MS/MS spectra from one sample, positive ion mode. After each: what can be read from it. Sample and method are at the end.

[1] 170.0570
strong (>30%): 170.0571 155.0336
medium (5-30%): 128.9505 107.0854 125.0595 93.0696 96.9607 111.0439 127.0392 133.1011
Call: Small ions: 127.0392 C6H7O3+, 125.0595 C7H9O2+, 111.0439 C6H7O2+, 93.0696 C7H9+. No confident formula. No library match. It comes off at 8.3 min.

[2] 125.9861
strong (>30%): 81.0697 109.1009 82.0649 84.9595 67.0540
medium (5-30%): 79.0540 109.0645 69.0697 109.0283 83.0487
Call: No confident formula. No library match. It comes off at 8.1 min.

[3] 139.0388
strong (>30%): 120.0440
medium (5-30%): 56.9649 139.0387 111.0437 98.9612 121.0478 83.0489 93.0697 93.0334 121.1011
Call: Composition C7H7O3+; not identified further. Some main peaks are unassigned, so the spectrum may be mixed. It comes off at 8.0 min.

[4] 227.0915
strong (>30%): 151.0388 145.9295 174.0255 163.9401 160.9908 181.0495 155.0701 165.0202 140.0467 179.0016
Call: Ion C11H15O5+, likely [M+H]+ of C11H14O5; structure open. It comes off at 8.1 min.

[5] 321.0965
strong (>30%): 153.0542 [C8H9O3+] 139.0386 [C7H7O3+]
medium (5-30%): 160.0753 154.9057 156.7993 163.0383 [C9H7O3+] 154.9188 135.0437 [C8H7O2+] 209.0806 [C11H13O4+] 135.9089
Call: Tentatively 4'-Methyl-epigallocatechin, COc1c(O)cc(C2Oc3cc(O)cc(O)c3CC2O)cc1O or a related isomer (C16H16O7, [M+H]+). Class: Flavonoids. (p = 0.52). It comes off at 8.1 min.
Chance of each structure for C16H16O7 [M+H]+: 4'-Methyl-epigallocatechin, COc1c(O)cc(C2Oc3cc(O)cc(O)c3CC2O)cc1O (0.41); COc1cc(C2Oc3cc(O)cc(O)c3CC2O)cc(O)c1O (0.06); not listed (0.53)

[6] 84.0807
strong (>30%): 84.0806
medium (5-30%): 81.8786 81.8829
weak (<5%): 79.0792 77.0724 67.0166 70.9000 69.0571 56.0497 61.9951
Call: Ion C5H10N+, likely [M+H]+ of C5H9N; structure open. It comes off at 8.2 min.

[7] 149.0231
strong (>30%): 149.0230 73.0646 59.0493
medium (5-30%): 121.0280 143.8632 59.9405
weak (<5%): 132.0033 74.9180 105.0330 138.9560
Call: Best ion formula, uncertain: C8H5O3+. This spectrum alone may not be enough to confirm it. It comes off at 8.1 min.

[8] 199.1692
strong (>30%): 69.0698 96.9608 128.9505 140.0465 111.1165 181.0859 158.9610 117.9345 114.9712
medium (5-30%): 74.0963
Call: Ion C12H23O2+, likely [M+H]+ of C12H22O2; structure open. Some main peaks are unassigned, so the spectrum may be mixed. It comes off at 8.1 min.

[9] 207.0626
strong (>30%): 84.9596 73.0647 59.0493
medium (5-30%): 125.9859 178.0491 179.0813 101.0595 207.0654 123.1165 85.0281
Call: Composition C9H12NaO4+; not identified further. Another ion of the same compound would help confirm this. It comes off at 8.3 min.

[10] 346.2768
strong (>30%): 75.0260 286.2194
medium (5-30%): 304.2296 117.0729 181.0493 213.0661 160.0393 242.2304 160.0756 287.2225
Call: Neutral losses: C3H6 to 304.2296. Formula candidates: C19H40NO2S+ (score 0.12, explains 70%). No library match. It comes off at 8.2 min.

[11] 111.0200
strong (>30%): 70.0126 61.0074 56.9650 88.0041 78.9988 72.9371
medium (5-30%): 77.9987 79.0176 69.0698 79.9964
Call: No confident formula. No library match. It comes off at 8.2 min.

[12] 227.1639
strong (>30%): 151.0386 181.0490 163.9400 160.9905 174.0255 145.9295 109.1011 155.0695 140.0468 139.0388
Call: Ion C13H23O3+, likely [M+H]+ of C13H22O3; structure open. Some main peaks are unassigned, so the spectrum may be mixed. It comes off at 8.2 min.

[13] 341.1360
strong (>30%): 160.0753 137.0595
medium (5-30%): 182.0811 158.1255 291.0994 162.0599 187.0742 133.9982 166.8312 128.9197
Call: Composition C20H21O5+; not identified further. A better scan would help confirm this. Some main peaks are unassigned, so the spectrum may be mixed. It comes off at 8.0 min.

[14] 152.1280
strong (>30%): 73.0647 [C4H9O+ (C2H9NO2 lost)] 89.0596 [C4H9O2+ (C2H9NO lost)] 135.1014 [C6H15O3+ (NH3 lost)]
medium (5-30%): 117.0909 [C6H13O2+ (H2O + NH3 lost)] 125.0597 111.9682 111.0439
weak (<5%): 93.0333 93.0698 59.0494 [C3H7O+ (C3H11NO2 lost)]
Call: [M+NH4]+ of C6H14O3; best candidate, uncertain: 2-(2-Ethoxyethoxy)ethanol, CCOCCOCCO. Class: Organooxygen compounds. (p = 0.54). It comes off at 8.0 min.
Chance of each structure for C6H14O3 [M+NH4]+: 2-(2-Ethoxyethoxy)ethanol, CCOCCOCCO (0.54); not listed (0.46)

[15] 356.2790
strong (>30%): 249.1846 161.0958 [C11H13O+] 176.1196 [C12H16O+•] 177.0907 [C11H13O2+] 144.0806
medium (5-30%): 160.0754 [C10H10NO+] 118.0771 [C9H10+•] 178.0864 [C10H12NO2+] 151.0390 [C8H7O3+] 250.1877
Call: Best ion formula, uncertain: C20H38NO4+. (p = 0.78). It comes off at 8.1 min.

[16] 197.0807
strong (>30%): 125.0597 [C7H9O2+ (C3H4O2 lost)] 153.0546 [C8H9O3+ (C2H4O lost)] 151.0390 [C8H7O3+ (C2H6O lost)]
medium (5-30%): 179.0702 [C10H11O3+ (H2O lost)] 197.0802 [C10H13O4+ precursor] 93.0334 [C6H5O+] 111.0440 [C6H7O2+ (C4H6O2 lost)] 105.0334 [C7H5O+ (C3H8O3 lost)] 113.9635 107.0854 [C8H11+ (C2H2O4 lost)]
Call: [M+H]+ of C10H12O4; best candidate, uncertain: beta-Hydroxypropiovanillone, COc1cc(C(=O)CCO)ccc1O. (p = 0.61). It comes off at 8.1 min.
Chance of each structure for C10H12O4 [M+H]+: beta-Hydroxypropiovanillone, COc1cc(C(=O)CCO)ccc1O (0.61); 2,4'-dihydroxy-3'-methoxypropiophenone, COc1cc(C(=O)C(C)O)ccc1O (0.03); not listed (0.36)

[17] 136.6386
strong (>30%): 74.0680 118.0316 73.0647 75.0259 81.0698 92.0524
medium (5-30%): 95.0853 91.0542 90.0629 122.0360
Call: No confident formula. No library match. It comes off at 8.2 min.

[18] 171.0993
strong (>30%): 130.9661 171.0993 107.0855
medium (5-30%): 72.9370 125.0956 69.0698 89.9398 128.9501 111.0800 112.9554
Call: Best ion formula, uncertain: C7H16NaO3+. Another ion of the same compound would help confirm this. Some main peaks are unassigned, so the spectrum may be mixed. It comes off at 8.0 min.

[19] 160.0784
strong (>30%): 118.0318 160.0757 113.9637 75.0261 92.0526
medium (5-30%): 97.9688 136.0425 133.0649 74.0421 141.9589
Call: Neutral losses: C3H6 to 118.0318. No confident formula. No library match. It comes off at 8.1 min.

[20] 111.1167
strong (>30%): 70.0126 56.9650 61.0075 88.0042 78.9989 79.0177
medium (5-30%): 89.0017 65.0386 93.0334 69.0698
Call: Best ion formula, uncertain: C8H15+. Possibly formed in the source. Some main peaks are unassigned, so the spectrum may be mixed. It comes off at 8.3 min.

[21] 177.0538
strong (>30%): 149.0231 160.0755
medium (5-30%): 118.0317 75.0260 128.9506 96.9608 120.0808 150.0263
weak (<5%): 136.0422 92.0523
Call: [M+H-H2O]+ of C10H10O4; probably Monoethyl phthalate, CCOC(=O)c1ccccc1C(=O)O or a near isomer. Some main peaks are unassigned, so the spectrum may be mixed. It comes off at 8.1 min.

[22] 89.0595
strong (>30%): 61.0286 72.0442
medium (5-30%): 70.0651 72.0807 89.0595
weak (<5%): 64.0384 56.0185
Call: Neutral losses: C2H4 to 61.0286. Small ions: 61.0286 C2H5O2+. No confident formula. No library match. It comes off at 8.0 min.

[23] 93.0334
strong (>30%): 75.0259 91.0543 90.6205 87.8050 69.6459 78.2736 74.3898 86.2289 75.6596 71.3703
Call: Best ion formula, uncertain: C6H5O+. Another ion of the same compound would help confirm this. Some main peaks are unassigned, so the spectrum may be mixed. It comes off at 8.3 min.

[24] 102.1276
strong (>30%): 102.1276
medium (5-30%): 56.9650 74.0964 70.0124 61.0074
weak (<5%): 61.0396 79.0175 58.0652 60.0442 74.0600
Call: Composition C6H16N+; not identified further. It comes off at 8.0 min.

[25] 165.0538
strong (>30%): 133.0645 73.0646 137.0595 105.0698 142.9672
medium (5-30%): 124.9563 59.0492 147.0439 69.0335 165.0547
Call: Best ion formula, uncertain: C9H9O3+. It comes off at 8.1 min.

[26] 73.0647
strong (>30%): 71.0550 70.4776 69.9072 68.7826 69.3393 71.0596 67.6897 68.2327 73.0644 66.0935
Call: Best ion formula, uncertain: C4H9O+. Possibly formed in the source. It comes off at 8.2 min.

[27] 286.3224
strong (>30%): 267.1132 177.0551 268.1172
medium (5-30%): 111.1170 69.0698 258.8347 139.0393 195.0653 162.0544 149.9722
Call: Small ions: 69.0698 C5H9+. No confident formula. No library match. It comes off at 8.1 min.

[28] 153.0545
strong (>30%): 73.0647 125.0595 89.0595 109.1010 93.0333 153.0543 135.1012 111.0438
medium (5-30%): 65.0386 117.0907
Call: Composition C8H9O3+; not identified further. It comes off at 8.1 min.

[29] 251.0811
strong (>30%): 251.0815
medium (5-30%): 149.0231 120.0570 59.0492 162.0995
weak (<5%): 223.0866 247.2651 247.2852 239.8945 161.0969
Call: Neutral losses: CO to 223.0866. Small ions: 59.0492 C3H7O+. No confident formula. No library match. It comes off at 8.0 min.

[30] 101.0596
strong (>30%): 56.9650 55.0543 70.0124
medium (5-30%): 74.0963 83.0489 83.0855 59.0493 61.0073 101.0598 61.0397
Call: Composition C5H9O2+; not identified further. Possibly formed in the source. It comes off at 8.3 min.

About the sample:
Organisms in the study include: Aspergillaceae sp., Meruliaceae sp.
Mass spectrometer: Q Exactive Plus
Study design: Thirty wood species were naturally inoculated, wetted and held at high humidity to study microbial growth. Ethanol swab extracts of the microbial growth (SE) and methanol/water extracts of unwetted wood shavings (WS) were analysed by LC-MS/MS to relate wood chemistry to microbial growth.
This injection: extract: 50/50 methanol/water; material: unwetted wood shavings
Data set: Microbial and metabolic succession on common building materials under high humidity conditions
Tags: metabolomics, built environment, wood
